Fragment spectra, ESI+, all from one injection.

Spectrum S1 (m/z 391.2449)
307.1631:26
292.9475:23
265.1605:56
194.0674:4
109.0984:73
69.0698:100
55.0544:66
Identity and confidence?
Low-mass fragments fit 69.0698 C5H9+, 55.0544 C4H7+. No formula scored well. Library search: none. tR 8.7 min.

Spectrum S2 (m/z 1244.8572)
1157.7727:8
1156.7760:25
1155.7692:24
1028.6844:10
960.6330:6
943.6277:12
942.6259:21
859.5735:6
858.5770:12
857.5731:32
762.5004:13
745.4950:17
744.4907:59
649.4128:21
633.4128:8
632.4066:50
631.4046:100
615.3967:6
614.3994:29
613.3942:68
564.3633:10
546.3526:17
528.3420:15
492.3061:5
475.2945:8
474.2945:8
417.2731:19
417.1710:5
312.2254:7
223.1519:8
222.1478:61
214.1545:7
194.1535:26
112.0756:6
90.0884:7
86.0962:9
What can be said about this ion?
The ion is C64H114N11O13+. tR 8.7 min.

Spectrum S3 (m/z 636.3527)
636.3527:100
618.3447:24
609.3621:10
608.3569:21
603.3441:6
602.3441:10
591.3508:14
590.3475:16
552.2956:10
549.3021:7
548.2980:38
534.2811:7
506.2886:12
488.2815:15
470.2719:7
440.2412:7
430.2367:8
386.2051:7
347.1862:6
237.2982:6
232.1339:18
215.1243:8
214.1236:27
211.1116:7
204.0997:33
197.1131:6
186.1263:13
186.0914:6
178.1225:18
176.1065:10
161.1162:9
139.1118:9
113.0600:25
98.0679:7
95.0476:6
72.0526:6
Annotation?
Losses from the precursor: H2O to 618.3447, CO to 608.3569, CH2O2 to 590.3475. Ranked ion formulas (unconfirmed): C37H50NO8+ (score 0.81, explains 87%). Assuming C37H50NO8+: assigned ions: 618.3447 C37H48NO7+, 608.3569 C36H50NO7+, 590.3475 C36H48NO6+, 552.2956 C32H42NO7+, 548.2980 C33H42NO6+, 534.2811 C32H40NO6+, 506.2886 C31H40NO5+, 488.2815 C31H38NO4+, 470.2719 C24H40NO8+, 440.2412 C26H34NO5+, 430.2367 C28H32NO3+, 347.1862 C20H27O5+, 232.1339 C14H18NO2+, 214.1236 C14H16NO+, 211.1116 C15H15O+, 186.0914 C12H12NO+, 178.1225 C11H16NO+, 176.1065 C11H14NO+, 161.1162 C8H17O3+, 139.1118 C9H15O+, 113.0600 C6H9O2+. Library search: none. tR 8.7 min.

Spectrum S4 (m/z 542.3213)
484.2483:5
483.2466:22 C23H41NaO7P+ (loss of C3H9N)
439.2155:4
417.1988:2
359.2563:3
338.2759:4
337.2734:16 C21H37O3+
245.1161:4
236.1461:3
221.0168:2
201.1608:3
194.1539:3
189.1616:5
184.0722:3
153.1263:4
147.1132:5
146.9810:45 C2H5NaO4P+
133.0993:2
123.1178:2
121.0995:6
109.0998:4
105.1110:11
104.1069:100 C5H14NO+
97.0997:6
97.0651:3
95.0846:9 C7H11+
87.1015:3
86.0965:42 C5H12N+
83.0854:4
81.0695:7 C6H9+
71.0711:3
70.0734:3
69.0700:8 C5H9+
67.0545:7 C5H7+
59.0473:4
55.0546:4
Best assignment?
Likely formula C26H50NO7P ([M+Na]+, ion C26H50NNaO7P+). Class: Glycerophospholipids. Estimated probability 0.91. tR 8.8 min.

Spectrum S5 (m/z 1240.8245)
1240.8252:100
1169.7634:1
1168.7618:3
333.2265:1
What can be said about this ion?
Likely formula C62H111N11O13 ([M+Na]+, ion C62H111N11NaO13+). Class: Peptidomimetics. Estimated probability 0.72. tR 8.9 min.
Ranked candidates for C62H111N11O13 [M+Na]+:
  Leucinostatin A, CCC(=O)CC(O)CC(C)CC(NC(=O)C1CC(C)CN1C(=O)C=CC(C)CC)C(=O)NC(C(=O)NC(C)(C)C(=O)NC(CC(C)C)C(=O)NC(CC(C)C)C(=O)NC(C)(C)C(=O)NC(C)(C)C(=O)NCCC(=O)NC(C)CN(C)C)C(O)C(C)C (0.28)
  Cyclosporin C, CC=CCC(C)C(O)C1C(=O)NC(C(C)O)C(=O)N(C)CC(=O)N(C)C(CC(C)C)C(=O)NC(C(C)C)C(=O)N(C)C(CC(C)C)C(=O)NC(C)C(=O)NC(C)C(=O)N(C)C(CC(C)C)C(=O)N(C)C(CC(C)C)C(=O)N(C)C(C(C)C)C(=O)N1C (0.11)
  [8'-Hydroxy-MeBmt]1-CsA, CCC1NC(=O)C(C(O)C(C)CC=CCO)N(C)C(=O)C(C(C)C)N(C)C(=O)C(CC(C)C)N(C)C(=O)C(CC(C)C)N(C)C(=O)C(C)NC(=O)C(C)NC(=O)C(CC(C)C)N(C)C(=O)C(C(C)C)NC(=O)C(CC(C)C)N(C)C(=O)CN(C)C1=O (0.08)
  CC=CCC(C)C(O)C1C(=O)NC(CC)C(=O)N(C)CC(=O)N(C)C(CC(C)C)C(=O)NC(C)(C(C)O)C(=O)N(C)C(CC(C)C)C(=O)NC(C)C(=O)NC(C)C(=O)N(C)C(CC(C)C)C(=O)N(C)C(CC(C)C)C(=O)N(C)C(C(C)C)C(=O)N1C (0.06)
  CC=CCC(C)C(O)C1C(=O)NC(CCO)C(=O)N(C)CC(=O)N(C)C(CC(C)C)C(=O)NC(C(C)C)C(=O)N(C)C(CC(C)C)C(=O)NC(C)C(=O)NC(C)C(=O)N(C)C(CC(C)C)C(=O)N(C)C(CC(C)C)C(=O)N(C)C(C(C)C)C(=O)N1C (0.05)
  none of these (0.42)

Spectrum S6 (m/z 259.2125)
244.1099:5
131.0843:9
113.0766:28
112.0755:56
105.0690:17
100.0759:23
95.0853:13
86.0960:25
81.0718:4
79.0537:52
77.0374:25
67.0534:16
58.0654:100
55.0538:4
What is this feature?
Low-mass fragments fit 100.0759 C5H10NO+, 95.0853 C7H11+, 86.0960 C5H12N+, 79.0537 C6H7+, 67.0534 C5H7+, 58.0654 C3H8N+. Often a marker: 86.0960 (leucine or isoleucine immonium); isomers are possible. Ranked ion formulas (unconfirmed): C12H27N4O2+ (score 0.49, explains 72%). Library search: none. tR 8.9 min.

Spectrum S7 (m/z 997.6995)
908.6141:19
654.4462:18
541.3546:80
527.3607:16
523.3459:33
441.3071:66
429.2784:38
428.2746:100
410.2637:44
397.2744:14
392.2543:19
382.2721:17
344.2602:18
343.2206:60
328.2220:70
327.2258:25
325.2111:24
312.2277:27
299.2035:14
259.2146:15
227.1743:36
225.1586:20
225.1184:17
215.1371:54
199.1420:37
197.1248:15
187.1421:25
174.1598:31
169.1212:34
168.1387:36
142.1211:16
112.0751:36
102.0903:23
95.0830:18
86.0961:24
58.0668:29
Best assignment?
Low-mass fragments fit 174.1598 C8H20N3O+, 168.1387 C10H18NO+, 86.0961 C5H12N+. Often a marker: 86.0961 (leucine or isoleucine immonium); isomers are possible. No formula scored well. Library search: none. tR 9.0 min.

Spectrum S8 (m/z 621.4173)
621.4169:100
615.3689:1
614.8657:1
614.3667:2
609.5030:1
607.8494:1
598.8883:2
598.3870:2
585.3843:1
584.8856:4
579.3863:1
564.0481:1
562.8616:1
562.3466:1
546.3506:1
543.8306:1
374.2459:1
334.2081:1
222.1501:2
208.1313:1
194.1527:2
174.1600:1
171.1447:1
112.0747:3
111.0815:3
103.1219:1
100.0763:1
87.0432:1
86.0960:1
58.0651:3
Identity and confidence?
Losses from the precursor: C3H9N to 562.3466. Low-mass fragments fit 174.1600 C8H20N3O+, 103.1219 C5H15N2+, 100.0763 C5H10NO+, 87.0432 C4H7O2+, 86.0960 C5H12N+, 58.0651 C3H8N+. Often a marker: 86.0960 (leucine or isoleucine immonium); isomers are possible. No formula scored well. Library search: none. tR 9.0 min.

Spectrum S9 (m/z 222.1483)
222.1456:22
111.0798:94 C7H11O+ (loss of C6H9NO)
93.0693:9 C7H9+ (loss of C6H11NO2)
84.0803:100 C5H10N+ (loss of C8H10O2)
69.0716:11
69.0329:46 C4H5O+ (loss of C9H15NO)
56.0198:5
55.0540:7 C4H7+ (loss of C9H13NO2)
55.0181:50 C3H3O+ (loss of C10H17NO)
Identity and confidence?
Ion formula probably C13H20NO2+. Possibly formed in the source. Estimated probability 0.80. tR 9.0 min.

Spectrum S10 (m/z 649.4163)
649.4138:14 precursor
634.4044:6
633.4115:10
632.4091:43
631.4046:80 C34H55N4O7+ (loss of H2O)
578.3574:6 C34H48N3O5+ (loss of H9NO3)
567.8270:3
565.3622:19
564.3636:15 C30H50N3O7+ (loss of C4H7NO)
559.3457:5 C30H47N4O6+ (loss of C4H10O2)
550.2769:3
548.3611:7
547.3568:31
546.3530:43 C30H48N3O6+ (loss of C4H9NO2)
528.3382:7
522.3923:3
521.3594:4
519.3541:5
505.3624:4 C29H49N2O5+ (loss of C5H8N2O3)
497.3246:3
492.3132:3
489.2586:3
436.2842:5
435.2859:13 C24H39N2O5+
420.3142:3
417.2716:10
413.1352:4
409.1622:4
402.2974:13
349.2678:5 C17H37N2O5+
239.1735:9
232.1281:23 C9H18N3O4+
223.1508:3
222.1477:100 C13H20NO2+
194.1523:15 C10H18N4+•
147.0757:6 C5H11N2O3+
Which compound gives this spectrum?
Ion formula probably C34H57N4O8+. Estimated probability 0.65. tR 9.0 min.

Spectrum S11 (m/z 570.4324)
570.4296:4 precursor
344.2714:2
314.2296:3
313.2299:4
312.2262:24
299.2064:2
290.1585:3
259.2122:4
241.1564:4
228.1793:4
227.1750:14 C12H23N2O2+
209.1249:2
200.1815:5
199.1796:17 C11H23N2O+
175.1606:2
174.1591:25 C8H20N3O+
158.1227:2
157.0942:2
129.1013:4
128.0683:3
120.0435:6 C7H6NO+
113.0792:3
112.0750:10 C6H10NO+
103.1208:2
100.0741:5
86.0963:13 C5H12N+
69.0700:3
59.0675:3
58.0651:100 C3H8N+
Identity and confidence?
Ion formula probably C28H56N7O5+. Estimated probability 0.58. tR 9.1 min.

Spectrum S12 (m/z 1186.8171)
1186.8149:100 precursor
1046.6917:22
1045.6880:57
961.6429:2
960.6349:7 C50H86N7O11+
875.5881:1
208.1317:2
125.1055:2
84.0801:1
Best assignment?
Likely formula C61H107N11O12 ([M+H]+, ion C61H108N11O12+). Estimated probability 0.75. tR 9.2 min.
Ranked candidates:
  CCC(=O)C=CCC(C)CC(NC(=O)C1CC(C)CN1C(=O)C=CC(C)CC)C(=O)NC(C(=O)NC(C)(C)C(=O)NC(CC(C)C)C(=O)NC(CC(C)C)C(=O)NC(C)(C)C(=O)NC(C)(C)C(=O)NCCC(=O)NC(C)CNC)C(O)C(C)C as [M+H]+ (0.39)
  Leucinostatin B, CCC(=O)CC(O)CC(C)CC(NC(=O)C1CC(C)CN1C(=O)C=CC(C)CC)C(=O)NC(C(=O)NC(C)(C)C(=O)NC(CC(C)C)C(=O)NC(CC(C)C)C(=O)NC(C)(C)C(=O)NC(C)(C)C(=O)NCCC(=O)NC(C)CNC)C(O)C(C)C as [M+H-H2O]+ (0.08)
  none of these (0.53)

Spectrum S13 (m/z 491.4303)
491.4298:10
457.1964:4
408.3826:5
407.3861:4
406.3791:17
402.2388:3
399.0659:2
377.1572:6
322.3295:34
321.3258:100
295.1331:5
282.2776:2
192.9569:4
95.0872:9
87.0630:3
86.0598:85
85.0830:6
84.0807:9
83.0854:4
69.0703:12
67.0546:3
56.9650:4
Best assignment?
Low-mass fragments fit 86.0598 C4H8NO+, 84.0807 C5H10N+, 69.0703 C5H9+. No formula scored well. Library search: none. tR 9.3 min.

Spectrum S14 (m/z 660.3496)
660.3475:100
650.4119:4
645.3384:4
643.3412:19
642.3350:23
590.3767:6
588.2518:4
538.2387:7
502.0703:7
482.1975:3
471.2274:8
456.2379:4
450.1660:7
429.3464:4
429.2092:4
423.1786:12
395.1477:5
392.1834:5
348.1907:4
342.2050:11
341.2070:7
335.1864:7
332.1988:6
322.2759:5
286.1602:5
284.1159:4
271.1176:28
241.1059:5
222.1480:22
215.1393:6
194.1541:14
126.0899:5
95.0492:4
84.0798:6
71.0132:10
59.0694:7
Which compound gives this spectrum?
Low-mass fragments fit 95.0492 C6H7O+, 84.0798 C5H10N+, 71.0132 C3H3O2+. Often a marker: 84.0798 (lysine or pipecolate immonium); isomers are possible. No formula scored well. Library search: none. tR 9.3 min.

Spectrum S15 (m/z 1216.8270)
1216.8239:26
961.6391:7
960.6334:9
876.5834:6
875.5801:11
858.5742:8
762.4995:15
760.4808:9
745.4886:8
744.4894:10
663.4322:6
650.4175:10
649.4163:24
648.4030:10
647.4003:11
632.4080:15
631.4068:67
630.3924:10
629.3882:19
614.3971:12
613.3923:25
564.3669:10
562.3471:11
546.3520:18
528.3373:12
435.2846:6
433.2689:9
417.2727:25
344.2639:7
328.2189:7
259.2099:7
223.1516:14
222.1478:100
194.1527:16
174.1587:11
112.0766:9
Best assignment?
The ion is C62H110N11O13+. tR 9.4 min.

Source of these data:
Organisms in the study include: Tolypocladium inflatum, Tolypocladium geodes, Tolypocladium cylindrosporum, Tolypocladium tundrense
Instrument: 6545 Q-TOF LC/MS
Preparation in this study: Fungal extracts were prefractionated and further separated by HPLC; fractions analysed on an Agilent 6545 Q-TOF LC/MS.
Project: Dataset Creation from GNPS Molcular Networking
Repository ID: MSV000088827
